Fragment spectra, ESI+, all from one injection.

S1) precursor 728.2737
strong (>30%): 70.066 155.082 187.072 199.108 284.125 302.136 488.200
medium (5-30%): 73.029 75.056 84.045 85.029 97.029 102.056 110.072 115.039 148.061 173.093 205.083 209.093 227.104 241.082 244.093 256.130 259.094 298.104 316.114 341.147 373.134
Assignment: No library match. No confident formula. Small ions: 173.093 C7H13N2O3+, 155.082 C7H11N2O2+, 115.039 C5H7O3+, 110.072 C5H8N3+, 102.056 C4H8NO2+, 97.029 C5H5O2+, 85.029 C4H5O2+, 84.045 C4H6NO+, 75.056 C2H7N2O+, 73.029 C3H5O2+, 70.066 C4H8N+. Commonly read as 110.072 (histidine immonium), 70.066 (proline immonium), though other structures fit. tR 355 s.

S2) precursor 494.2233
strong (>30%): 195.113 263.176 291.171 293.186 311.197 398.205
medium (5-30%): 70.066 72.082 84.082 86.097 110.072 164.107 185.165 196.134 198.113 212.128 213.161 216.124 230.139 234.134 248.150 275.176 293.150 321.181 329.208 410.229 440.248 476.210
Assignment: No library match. No confident formula. Small ions: 110.072 C5H8N3+, 86.097 C5H12N+, 84.082 C5H10N+, 72.082 C4H10N+, 70.066 C4H8N+. Commonly read as 86.097 (leucine or isoleucine immonium), 70.066 (proline immonium), though other structures fit. tR 356 s.

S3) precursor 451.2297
strong (>30%): 110.072 [C5H8N3+] 156.077 [C6H10N3O2+]
medium (5-30%): 86.097 [C5H12N+] 269.162 [C12H21N4O3+] 451.229 [precursor]
Assignment: Best ion formula, uncertain: C20H31N6O6+. Likely class: Polypeptides. tR 356 s.

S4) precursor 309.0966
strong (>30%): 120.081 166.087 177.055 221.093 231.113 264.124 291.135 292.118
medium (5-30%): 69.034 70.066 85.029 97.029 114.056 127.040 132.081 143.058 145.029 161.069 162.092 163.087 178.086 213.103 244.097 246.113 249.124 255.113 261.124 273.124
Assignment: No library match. No confident formula. Neutral losses: C5H8O4 to 177.055. Small ions: 132.081 C9H10N+, 127.040 C6H7O3+, 120.081 C8H10N+, 114.056 C5H8NO2+, 97.029 C5H5O2+, 85.029 C4H5O2+, 70.066 C4H8N+, 69.034 C4H5O+. Commonly read as 120.081 (phenylalanine immonium), 70.066 (proline immonium), though other structures fit. tR 354 s.

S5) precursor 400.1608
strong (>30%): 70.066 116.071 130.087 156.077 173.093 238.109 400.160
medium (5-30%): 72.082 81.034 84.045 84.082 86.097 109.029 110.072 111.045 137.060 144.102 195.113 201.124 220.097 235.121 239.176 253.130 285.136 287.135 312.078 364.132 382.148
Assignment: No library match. Candidate ion formulas, none certain: C19H22N5O5+ 0.23. Neutral losses: C6H10O5 to 238.109. Small ions: 173.093 C7H13N2O3+, 156.077 C6H10N3O2+, 130.087 C6H12NO2+, 116.071 C5H10NO2+, 111.045 C6H7O2+, 110.072 C5H8N3+, 109.029 C6H5O2+, 86.097 C5H12N+, 84.082 C5H10N+, 84.045 C4H6NO+, 81.034 C5H5O+, 72.082 C4H10N+, 70.066 C4H8N+. Commonly read as 110.072 (histidine immonium), 86.097 (leucine or isoleucine immonium), 84.045 (glutamate or glutamine fragment), though other structures fit. tR 356 s.

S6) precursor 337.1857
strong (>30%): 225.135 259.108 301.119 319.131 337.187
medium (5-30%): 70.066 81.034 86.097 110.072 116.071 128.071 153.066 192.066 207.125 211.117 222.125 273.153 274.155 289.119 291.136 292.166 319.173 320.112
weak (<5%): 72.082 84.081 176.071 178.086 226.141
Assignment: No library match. No confident formula. Neutral losses: CH3NO to 292.166. Small ions: 153.066 C7H9N2O2+, 128.071 C6H10NO2+, 116.071 C5H10NO2+, 110.072 C5H8N3+, 86.097 C5H12N+, 81.034 C5H5O+, 70.066 C4H8N+. Commonly read as 110.072 (histidine immonium), 70.066 (proline immonium), though other structures fit. tR 356 s.

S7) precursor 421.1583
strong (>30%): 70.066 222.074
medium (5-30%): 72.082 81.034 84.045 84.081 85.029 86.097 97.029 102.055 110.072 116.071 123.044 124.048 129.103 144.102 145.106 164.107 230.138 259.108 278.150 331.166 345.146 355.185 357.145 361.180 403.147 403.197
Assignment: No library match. No confident formula. Neutral losses: CH2O2 + H2O to 357.145. Small ions: 144.102 C7H14NO2+, 129.103 C6H13N2O+, 123.044 C7H7O2+, 116.071 C5H10NO2+, 110.072 C5H8N3+, 102.055 C4H8NO2+, 97.029 C5H5O2+, 86.097 C5H12N+, 85.029 C4H5O2+, 84.081 C5H10N+, 84.045 C4H6NO+, 81.034 C5H5O+, 72.082 C4H10N+, 70.066 C4H8N+. Commonly read as 110.072 (histidine immonium), 86.097 (leucine or isoleucine immonium), 70.066 (proline immonium), though other structures fit. tR 355 s.

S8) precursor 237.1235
strong (>30%): 192.103 [C11H14NO2+ (CH3NO lost)]
medium (5-30%): 120.081 [C8H10N+] 121.085 146.097 [C10H12N+ (C2H5NO3 lost)]
weak (<5%): 70.066 128.071 193.107 220.061 220.097 [C12H14NO3+ (NH3 lost)]
Assignment: Likely formula C12H16N2O3 ([M+H]+, ion C12H17N2O3+). Likely class: Carboxylic acids and derivatives. tR 355 s.
Structure candidates for C12H16N2O3 [M+H]+, most likely first: CC(NC(Cc1ccccc1)C(N)=O)C(=O)O, p=22%; CC(NC(Cc1ccccc1)C(=O)O)C(N)=O (in silico), p=12%; not listed, p=66%

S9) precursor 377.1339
strong (>30%): 213.124 [C10H17N2O3+] 214.127 215.127 293.150 [C15H21N2O4+ (C3O3 lost)] 341.172 377.135 [precursor]
medium (5-30%): 70.066 [C4H8N+] 72.082 [C4H10N+] 85.029 [C4H5O2+] 86.097 [C5H12N+] 97.029 [C5H5O2+] 110.072 116.071 [C5H10NO2+] 127.040 [C6H7O3+] 144.102 [C7H14NO2+] 150.092 [C9H12NO+] 177.103 [C10H13N2O+] 195.113 [C10H15N2O2+] 198.113 [C10H16NO3+] 201.123 202.127 216.123 287.103 [C15H15N2O4+ (C3H6O3 lost)] 311.160 323.161 359.126 [C18H19N2O6+ (H2O lost)] 359.180
weak (<5%): 145.106
Assignment: Best ion formula, uncertain: C18H21N2O7+. This scan alone may not settle the call. tR 355 s.

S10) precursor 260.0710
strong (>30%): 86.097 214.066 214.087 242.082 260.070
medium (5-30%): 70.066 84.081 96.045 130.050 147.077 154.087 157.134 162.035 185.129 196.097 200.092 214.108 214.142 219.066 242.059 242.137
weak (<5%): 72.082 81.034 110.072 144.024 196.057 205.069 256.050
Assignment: Likely formula C9H13N3O4S ([M+H]+, ion C9H14N3O4S+). tR 356 s.

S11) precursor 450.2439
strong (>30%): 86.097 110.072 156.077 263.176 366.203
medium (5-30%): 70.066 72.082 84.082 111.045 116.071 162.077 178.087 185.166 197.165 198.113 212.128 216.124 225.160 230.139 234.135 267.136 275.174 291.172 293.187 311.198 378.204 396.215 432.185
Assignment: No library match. No confident formula. Neutral losses: 3 H2O to 396.215. Small ions: 162.077 C6H12NO4+, 156.077 C6H10N3O2+, 116.071 C5H10NO2+, 111.045 C6H7O2+, 110.072 C5H8N3+, 86.097 C5H12N+, 84.082 C5H10N+, 72.082 C4H10N+, 70.066 C4H8N+. Commonly read as 110.072 (histidine immonium), 86.097 (leucine or isoleucine immonium), 70.066 (proline immonium), though other structures fit. tR 356 s.

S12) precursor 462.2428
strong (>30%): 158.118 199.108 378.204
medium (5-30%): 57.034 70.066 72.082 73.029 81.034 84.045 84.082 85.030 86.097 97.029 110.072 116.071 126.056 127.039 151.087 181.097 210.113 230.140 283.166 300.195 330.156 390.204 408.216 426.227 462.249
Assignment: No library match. No confident formula. Small ions: 158.118 C8H16NO2+, 151.087 C8H11N2O+, 127.039 C6H7O3+, 126.056 C6H8NO2+, 116.071 C5H10NO2+, 110.072 C5H8N3+, 97.029 C5H5O2+, 86.097 C5H12N+, 84.082 C5H10N+, 84.045 C4H6NO+, 81.034 C5H5O+, 73.029 C3H5O2+, 72.082 C4H10N+, 70.066 C4H8N+, 57.034 C3H5O+. Commonly read as 110.072 (histidine immonium), 86.097 (leucine or isoleucine immonium), 70.066 (proline immonium), though other structures fit. tR 355 s.

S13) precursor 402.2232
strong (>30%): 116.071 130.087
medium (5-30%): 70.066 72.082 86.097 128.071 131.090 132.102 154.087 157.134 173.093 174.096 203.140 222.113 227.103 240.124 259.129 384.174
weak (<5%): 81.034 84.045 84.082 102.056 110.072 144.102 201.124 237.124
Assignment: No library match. Candidate ion formulas, none certain: C18H32N3O7+ 0.55. Top candidate: [M+H]+ of C18H31N3O7. Under C18H32N3O7+: fragments: 259.129 C11H19N2O5+, 240.124 C12H18NO4+, 237.124 C12H17N2O3+, 227.103 C10H15N2O4+, 222.113 C12H16NO3+, 203.140 C9H19N2O3+, 173.093 C7H13N2O3+, 157.134 C8H17N2O+, 154.087 C8H12NO2+, 144.102 C7H14NO2+, 132.102 C6H14NO2+, 130.087 C6H12NO2+, 128.071 C6H10NO2+, 116.071 C5H10NO2+, 110.072 C5H8N3+, 102.056 C4H8NO2+, 86.097 C5H12N+, 84.082 C5H10N+, 72.082 C4H10N+, 70.066 C4H8N+. tR 356 s.

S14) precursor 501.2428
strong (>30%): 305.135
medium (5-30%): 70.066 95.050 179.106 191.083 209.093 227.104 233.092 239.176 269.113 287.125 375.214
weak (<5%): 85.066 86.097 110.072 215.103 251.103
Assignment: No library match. No confident formula. Small ions: 95.050 C6H7O+, 70.066 C4H8N+. tR 355 s.

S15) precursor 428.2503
strong (>30%): 70.066 [C4H8N+] 72.082 [C4H10N+] 84.082 [C5H10N+] 86.097 [C5H12N+] 110.072 [C5H8N3+] 147.077 [C5H11N2O3+] 156.078 [C6H10N3O2+] 169.098 [C8H13N2O2+] 285.146 [C13H21N2O5+] 332.148 410.194
medium (5-30%): 81.034 [C5H5O+] 84.045 [C4H6NO+] 97.029 [C5H5O2+] 116.071 [C5H10NO2+] 129.103 [C6H13N2O+] 130.050 [C5H8NO3+] 130.087 [C6H12NO2+] 141.103 [C7H13N2O+] 171.150 [C9H19N2O+] 187.108 [C8H15N2O3+] 214.108 [C10H16NO4+] 260.162 [C11H22N3O4+] 313.139 [C12H19N5O5+•] 350.133 368.143 368.193 [C16H26N5O5+ (C3H8O lost)] 410.135
Assignment: Likely formula C19H33N5O6 ([M+H]+, ion C19H34N5O6+). tR 354 s.

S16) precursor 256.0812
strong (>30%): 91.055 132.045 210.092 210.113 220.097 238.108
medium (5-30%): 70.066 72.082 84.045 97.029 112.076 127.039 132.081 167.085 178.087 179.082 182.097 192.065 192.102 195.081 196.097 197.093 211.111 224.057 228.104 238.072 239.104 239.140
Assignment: The ion is C11H14NO6+. This scan alone may not settle the call. tR 356 s.

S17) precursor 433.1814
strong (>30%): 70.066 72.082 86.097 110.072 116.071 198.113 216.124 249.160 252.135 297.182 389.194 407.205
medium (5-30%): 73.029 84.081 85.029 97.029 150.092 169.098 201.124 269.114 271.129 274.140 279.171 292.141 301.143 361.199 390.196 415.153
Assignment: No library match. No confident formula. Neutral losses: CO2 to 389.194. Small ions: 169.098 C8H13N2O2+, 116.071 C5H10NO2+, 110.072 C5H8N3+, 97.029 C5H5O2+, 86.097 C5H12N+, 85.029 C4H5O2+, 84.081 C5H10N+, 73.029 C3H5O2+, 72.082 C4H10N+, 70.066 C4H8N+. Commonly read as 110.072 (histidine immonium), 86.097 (leucine or isoleucine immonium), 70.066 (proline immonium), though other structures fit. tR 356 s.

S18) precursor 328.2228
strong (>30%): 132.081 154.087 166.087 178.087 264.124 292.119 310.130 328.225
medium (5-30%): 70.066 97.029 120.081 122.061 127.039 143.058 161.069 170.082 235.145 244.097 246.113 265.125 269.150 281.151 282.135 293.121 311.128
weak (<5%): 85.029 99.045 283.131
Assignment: Best ion formula, uncertain: C16H30N3O4+. The call may need more than this one scan. tR 355 s.

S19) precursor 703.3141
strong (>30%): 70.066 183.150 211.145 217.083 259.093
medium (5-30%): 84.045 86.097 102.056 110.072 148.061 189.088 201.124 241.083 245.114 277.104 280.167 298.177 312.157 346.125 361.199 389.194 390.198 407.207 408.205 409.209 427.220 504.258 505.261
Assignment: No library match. Candidate ion formulas, none certain: C38H44FN4O8+ 0.84. Top candidate: [M+H]+ of C38H43FN4O8. Under C38H44FN4O8+: fragments: 504.258 C31H35FNO4+, 298.177 C14H24N3O4+, 245.114 C10H17N2O5+, 241.083 C10H13N2O5+, 217.083 C8H13N2O5+, 211.145 C11H19N2O2+, 201.124 C9H17N2O3+, 189.088 C7H13N2O4+, 183.150 C10H19N2O+, 148.061 C5H10NO4+, 110.072 C5H8N3+, 102.056 C4H8NO2+, 86.097 C5H12N+, 84.045 C4H6NO+, 70.066 C4H8N+. tR 355 s.

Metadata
Source given for the study: cereal vinegar sediment (food)
Acquired on: Q Exactive HF-X
Method: positive mode, HSS T3, Q Exactive HF-X
Extract: 80% methanol
Material: cereal vinegar sediment
Dataset: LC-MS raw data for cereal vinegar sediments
